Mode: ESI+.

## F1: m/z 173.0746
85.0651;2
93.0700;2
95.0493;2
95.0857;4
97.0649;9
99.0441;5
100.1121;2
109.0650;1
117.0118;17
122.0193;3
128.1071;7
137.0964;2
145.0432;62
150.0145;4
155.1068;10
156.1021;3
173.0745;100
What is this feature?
Ion C7H13N2OS+, likely [M+H]+ of C7H12N2OS; structure open. Retention time: 121 s.
Assigned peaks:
95.0857: C7H11+ loss of H2N2OS
97.0649: C6H9O+ loss of CH4N2S
117.0118: C3H5N2OS+ loss of C4H8
145.0432: C5H9N2OS+ loss of C2H4
173.0745: C7H13N2OS+ (precursor)

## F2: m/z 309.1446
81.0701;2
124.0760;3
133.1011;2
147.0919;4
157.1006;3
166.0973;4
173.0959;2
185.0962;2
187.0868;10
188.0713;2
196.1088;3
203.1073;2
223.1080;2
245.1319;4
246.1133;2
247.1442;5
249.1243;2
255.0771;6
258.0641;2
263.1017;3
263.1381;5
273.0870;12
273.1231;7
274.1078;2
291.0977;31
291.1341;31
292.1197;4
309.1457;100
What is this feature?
Ion formula C15H21N2O5+; adduct and structure open. Retention time: 151 s.

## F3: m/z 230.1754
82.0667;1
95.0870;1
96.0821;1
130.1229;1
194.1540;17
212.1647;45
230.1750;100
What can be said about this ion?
Ion C12H24NO3+, likely [M+H]+ of C12H23NO3; structure open. Retention time: 163 s.
Assigned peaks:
194.1540: C12H20NO+ loss of 2 H2O
212.1647: C12H22NO2+ loss of H2O
230.1750: C12H24NO3+ (precursor)

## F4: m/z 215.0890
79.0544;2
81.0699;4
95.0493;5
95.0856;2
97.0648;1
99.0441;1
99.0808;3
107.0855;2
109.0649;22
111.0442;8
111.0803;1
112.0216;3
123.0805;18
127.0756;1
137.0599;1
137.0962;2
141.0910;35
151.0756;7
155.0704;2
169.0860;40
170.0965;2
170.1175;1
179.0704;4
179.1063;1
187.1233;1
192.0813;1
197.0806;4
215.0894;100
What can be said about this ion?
Ion formula probably C8H16NaO5+. This spectrum alone may not be enough to confirm it. Retention time: 163 s.
Assigned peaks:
79.0544: C6H7+
81.0699: C6H9+
95.0493: C6H7O+
95.0856: C7H11+
99.0808: C6H11O+
107.0855: C8H11+
109.0649: C7H9O+
111.0442: C6H7O2+
123.0805: C8H11O+ loss of H5NaO4
141.0910: C8H13O2+ loss of H3NaO3
155.0704: C8H11O3+ loss of H5NaO2
215.0894: C8H16NaO5+ (precursor)

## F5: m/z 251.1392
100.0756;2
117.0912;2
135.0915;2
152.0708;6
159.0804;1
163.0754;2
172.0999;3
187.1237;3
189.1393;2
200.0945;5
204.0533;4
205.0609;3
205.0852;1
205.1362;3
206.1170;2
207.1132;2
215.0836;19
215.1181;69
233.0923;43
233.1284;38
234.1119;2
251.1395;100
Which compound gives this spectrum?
Ion formula probably C13H19N2O3+. Retention time: 180 s.
Assigned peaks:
152.0708: C8H10NO2+ loss of C5H9NO
187.1237: C12H15N2+ loss of CH2O2 + H2O
215.1181: C13H15N2O+ loss of 2 H2O
233.1284: C13H17N2O2+ loss of H2O
251.1395: C13H19N2O3+ (precursor)
Structure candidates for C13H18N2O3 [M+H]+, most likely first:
Cladosin C (major tautomer), CC(C)=C1NC(=O)C(C(=N)C=CCC(C)O)=C1O (0.26)
none of these (0.74)

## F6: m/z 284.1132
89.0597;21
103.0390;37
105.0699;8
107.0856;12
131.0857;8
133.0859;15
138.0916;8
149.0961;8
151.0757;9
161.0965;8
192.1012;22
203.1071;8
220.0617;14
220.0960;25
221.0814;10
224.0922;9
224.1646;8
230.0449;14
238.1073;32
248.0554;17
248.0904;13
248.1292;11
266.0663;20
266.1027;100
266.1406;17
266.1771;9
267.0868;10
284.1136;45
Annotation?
Ion C13H18NO6+, likely [M+H]+ of C13H17NO6; structure open. Retention time: 195 s.
Assigned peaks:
89.0597: C4H9O2+
103.0390: C4H7O3+
105.0699: C8H9+
107.0856: C8H11+
131.0857: C10H11+
133.0859: C6H13O3+
138.0916: C8H12NO+
149.0961: C10H13O+
151.0757: C9H11O2+
161.0965: C11H13O+
192.1012: C11H14NO2+ loss of C2H4O4
220.0960: C12H14NO3+ loss of CH2O2 + H2O
221.0814: C12H13O4+ loss of CH5NO2
224.0922: C11H14NO4+ loss of C2H4O2
238.1073: C12H16NO4+ loss of CH2O2
266.1027: C13H16NO5+ loss of H2O
267.0868: C13H15O6+ loss of NH3
284.1136: C13H18NO6+ (precursor)

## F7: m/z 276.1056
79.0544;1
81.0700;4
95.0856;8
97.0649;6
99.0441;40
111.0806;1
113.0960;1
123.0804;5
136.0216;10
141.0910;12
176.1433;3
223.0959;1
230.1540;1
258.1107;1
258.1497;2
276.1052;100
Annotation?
Ion formula probably C15H18NO2S+. Retention time: 196 s.
Assigned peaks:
81.0700: C6H9+
95.0856: C7H11+
97.0649: C6H9O+
99.0441: C5H7O2+
123.0804: C8H11O+
136.0216: C7H6NS+
141.0910: C8H13O2+
176.1433: C12H18N+ loss of C3O2S
276.1052: C15H18NO2S+ (precursor)

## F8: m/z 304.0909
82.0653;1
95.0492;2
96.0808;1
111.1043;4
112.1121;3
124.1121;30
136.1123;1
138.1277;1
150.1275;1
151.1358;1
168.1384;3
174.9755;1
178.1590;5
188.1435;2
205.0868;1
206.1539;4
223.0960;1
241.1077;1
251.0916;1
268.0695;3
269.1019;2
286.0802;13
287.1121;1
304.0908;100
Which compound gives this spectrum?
Ion formula probably C13H23BrNO2+. Retention time: 199 s.
Assigned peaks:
95.0492: C6H7O+
112.1121: C7H14N+
124.1121: C8H14N+
136.1123: C9H14N+
168.1384: C10H18NO+
178.1590: C12H20N+
188.1435: C13H18N+
206.1539: C13H20NO+ loss of H3BrO
268.0695: C13H19BrN+ loss of 2 H2O
286.0802: C13H21BrNO+ loss of H2O
304.0908: C13H23BrNO2+ (precursor)
Structure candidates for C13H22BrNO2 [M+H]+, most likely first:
O=C(CCBr)OCC1CCCN2CCCCC12 (0.19)
CC1CC(O)(C(=O)CBr)C2CCCCC2N1C (0.04)
none of these (0.77)

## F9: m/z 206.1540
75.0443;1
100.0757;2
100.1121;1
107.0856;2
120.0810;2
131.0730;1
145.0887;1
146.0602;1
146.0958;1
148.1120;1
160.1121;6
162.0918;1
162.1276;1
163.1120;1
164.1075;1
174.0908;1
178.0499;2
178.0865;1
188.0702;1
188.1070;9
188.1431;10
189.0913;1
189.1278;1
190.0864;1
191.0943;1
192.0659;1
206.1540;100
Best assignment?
Ion C13H20NO+, likely [M+H]+ of C13H19NO; structure open. Retention time: 200 s.
Assigned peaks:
100.0757: C5H10NO+
100.1121: C6H14N+
107.0856: C8H11+ loss of C5H9NO
120.0810: C8H10N+ loss of C5H10O
146.0958: C10H12N+ loss of C3H8O
148.1120: C10H14N+ loss of C3H6O
160.1121: C11H14N+ loss of C2H6O
162.0918: C10H12NO+ loss of C3H8
162.1276: C11H16N+ loss of C2H4O
163.1120: C11H15O+ loss of C2H5N
164.1075: C10H14NO+ loss of C3H6
188.1431: C13H18N+ loss of H2O
189.1278: C13H17O+ loss of NH3
206.1540: C13H20NO+ (precursor)

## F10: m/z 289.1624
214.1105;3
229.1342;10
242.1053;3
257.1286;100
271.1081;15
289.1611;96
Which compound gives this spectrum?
Ion formula C12H26NaO6+; adduct and structure open. This ion alone may not settle the call. Some main peaks are unassigned, so the spectrum may be mixed. Retention time: 225 s.

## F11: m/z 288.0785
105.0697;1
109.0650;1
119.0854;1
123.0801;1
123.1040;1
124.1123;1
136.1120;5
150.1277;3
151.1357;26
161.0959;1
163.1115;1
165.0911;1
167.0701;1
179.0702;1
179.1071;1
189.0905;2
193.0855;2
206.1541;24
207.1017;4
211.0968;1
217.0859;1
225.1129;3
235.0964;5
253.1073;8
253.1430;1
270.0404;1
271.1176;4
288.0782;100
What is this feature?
Unknown. Retention time: 233 s.

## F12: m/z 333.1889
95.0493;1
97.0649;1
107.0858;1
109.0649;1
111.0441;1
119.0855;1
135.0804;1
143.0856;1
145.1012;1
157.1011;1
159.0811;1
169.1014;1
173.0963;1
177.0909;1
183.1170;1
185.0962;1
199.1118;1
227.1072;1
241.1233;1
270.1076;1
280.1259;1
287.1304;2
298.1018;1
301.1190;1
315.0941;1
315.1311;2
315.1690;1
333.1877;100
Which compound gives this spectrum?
Ion formula C14H30NaO7+; adduct and structure open. This ion alone may not settle the call. Retention time: 236 s.

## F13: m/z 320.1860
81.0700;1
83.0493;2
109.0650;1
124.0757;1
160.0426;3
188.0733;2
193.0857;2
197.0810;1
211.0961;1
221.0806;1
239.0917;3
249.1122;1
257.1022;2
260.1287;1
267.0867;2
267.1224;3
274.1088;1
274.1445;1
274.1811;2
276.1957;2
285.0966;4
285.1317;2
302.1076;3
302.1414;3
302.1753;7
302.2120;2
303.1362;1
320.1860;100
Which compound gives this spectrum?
Ion C18H26NO4+, likely [M+H]+ of C18H25NO4; structure open. Retention time: 236 s.
Assigned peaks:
81.0700: C6H9+
83.0493: C5H7O+
109.0650: C7H9O+
124.0757: C7H10NO+
193.0857: C11H13O3+
197.0810: C10H13O4+
211.0961: C11H15O4+
221.0806: C12H13O4+ loss of C6H13N
249.1122: C14H17O4+ loss of C4H9N
260.1287: C15H18NO3+ loss of C3H8O
274.1445: C16H20NO3+ loss of C2H6O
274.1811: C17H24NO2+ loss of CH2O2
276.1957: C17H26NO2+ loss of CO2
302.1753: C18H24NO3+ loss of H2O
320.1860: C18H26NO4+ (precursor)
Structure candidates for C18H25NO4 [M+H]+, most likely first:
COc1ccc(N(C)C(=O)CC2(CC(=O)O)CCCCC2)cc1 (0.15)
none of these (0.85)

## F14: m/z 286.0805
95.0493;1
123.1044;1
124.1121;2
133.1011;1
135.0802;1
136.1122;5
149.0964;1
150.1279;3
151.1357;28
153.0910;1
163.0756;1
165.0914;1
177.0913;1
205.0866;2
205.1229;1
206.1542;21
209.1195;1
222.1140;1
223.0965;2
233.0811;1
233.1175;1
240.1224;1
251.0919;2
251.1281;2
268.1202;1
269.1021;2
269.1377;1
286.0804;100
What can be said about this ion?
Formula candidates: C13H21BrNO+, score 0.51. The first would be C13H20BrNO as [M+H]+. If C13H21BrNO+: fragments: 206.1542 C13H20NO+, 150.1279 C10H16N+, 136.1122 C9H14N+, 124.1121 C8H14N+. Retention time: 238 s.

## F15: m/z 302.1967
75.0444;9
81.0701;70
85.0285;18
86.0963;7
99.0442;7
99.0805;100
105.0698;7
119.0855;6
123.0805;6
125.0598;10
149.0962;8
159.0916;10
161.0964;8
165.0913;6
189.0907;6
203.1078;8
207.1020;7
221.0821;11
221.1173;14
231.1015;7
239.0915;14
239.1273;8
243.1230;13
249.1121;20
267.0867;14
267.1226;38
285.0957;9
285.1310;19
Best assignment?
Neutral losses: C3H9N to 243.1230. By mass alone: 159.0916 C10H11N2+, 125.0598 C7H9O2+, 123.0805 C8H11O+, 99.0805 C6H11O+, 99.0442 C5H7O2+, 86.0963 C5H12N+, 85.0285 C4H5O2+, 81.0701 C6H9+, 75.0444 C3H7O2+. Retention time: 241 s.

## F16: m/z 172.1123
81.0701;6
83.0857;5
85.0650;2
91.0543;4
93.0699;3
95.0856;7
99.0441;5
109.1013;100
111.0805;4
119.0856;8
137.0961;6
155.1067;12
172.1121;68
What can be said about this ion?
Ion formula probably C12H14N+. Retention time: 250 s.

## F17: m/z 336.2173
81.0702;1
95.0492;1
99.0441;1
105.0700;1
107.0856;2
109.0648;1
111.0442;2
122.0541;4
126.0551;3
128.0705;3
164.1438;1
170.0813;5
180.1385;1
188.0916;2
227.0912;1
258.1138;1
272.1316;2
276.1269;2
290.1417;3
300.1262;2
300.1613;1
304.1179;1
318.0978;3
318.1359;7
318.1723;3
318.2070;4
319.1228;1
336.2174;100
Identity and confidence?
Ion formula probably C19H30NO4+. Retention time: 261 s.
Assigned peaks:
81.0702: C6H9+
95.0492: C6H7O+
99.0441: C5H7O2+
105.0700: C8H9+
107.0856: C8H11+
109.0648: C7H9O+
111.0442: C6H7O2+
126.0551: C6H8NO2+
128.0705: C6H10NO2+
164.1438: C11H18N+
170.0813: C8H12NO3+
180.1385: C11H18NO+
188.0916: C8H14NO4+
318.2070: C19H28NO3+ loss of H2O
336.2174: C19H30NO4+ (precursor)

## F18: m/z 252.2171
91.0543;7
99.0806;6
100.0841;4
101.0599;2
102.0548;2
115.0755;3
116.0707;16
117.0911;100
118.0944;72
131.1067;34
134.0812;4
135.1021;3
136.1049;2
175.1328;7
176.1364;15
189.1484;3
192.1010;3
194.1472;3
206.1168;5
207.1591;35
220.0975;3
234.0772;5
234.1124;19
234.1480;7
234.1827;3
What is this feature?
Ion C12H30NO4+, likely [M+NH4]+ of C12H26O4; structure open. Retention time: 270 s.
Assigned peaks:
91.0543: C7H7+
99.0806: C6H11O+
117.0911: C6H13O2+
131.1067: C7H15O2+
175.1328: C9H19O3+ loss of C3H11NO
207.1591: C10H23O4+ loss of C2H7N

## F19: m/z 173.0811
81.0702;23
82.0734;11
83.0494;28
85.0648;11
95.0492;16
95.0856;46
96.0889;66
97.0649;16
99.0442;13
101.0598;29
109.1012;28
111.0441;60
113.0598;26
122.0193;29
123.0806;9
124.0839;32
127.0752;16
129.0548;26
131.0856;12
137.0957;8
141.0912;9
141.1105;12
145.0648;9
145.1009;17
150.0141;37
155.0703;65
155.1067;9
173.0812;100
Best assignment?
Ion formula C8H13O4+; adduct and structure open. Possibly formed in the source. Retention time: 291 s.
Assigned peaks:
81.0702: C6H9+ loss of C2H4O4
83.0494: C5H7O+ loss of C3H6O3
85.0648: C5H9O+ loss of C3H4O3
95.0492: C6H7O+ loss of C2H6O3
95.0856: C7H11+ loss of CH2O4
97.0649: C6H9O+ loss of C2H4O3
99.0442: C5H7O2+ loss of C3H6O2
101.0598: C5H9O2+ loss of C3H4O2
111.0441: C6H7O2+ loss of C2H6O2
113.0598: C6H9O2+ loss of C2H4O2
127.0752: C7H11O2+ loss of CH2O2
129.0548: C6H9O3+ loss of C2H4O
155.0703: C8H11O3+ loss of H2O
173.0812: C8H13O4+ (precursor)

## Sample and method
Source given for the study: environmental samples
MS platform: Q Exactive
Preparation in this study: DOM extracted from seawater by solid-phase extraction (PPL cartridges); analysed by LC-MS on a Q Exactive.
Setting: coral reef
Extract: solid-phase extraction (PPL)
Method: Q Exactive LC-MS
Material: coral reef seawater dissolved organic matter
Project: DOM - Curacao Coral Reef
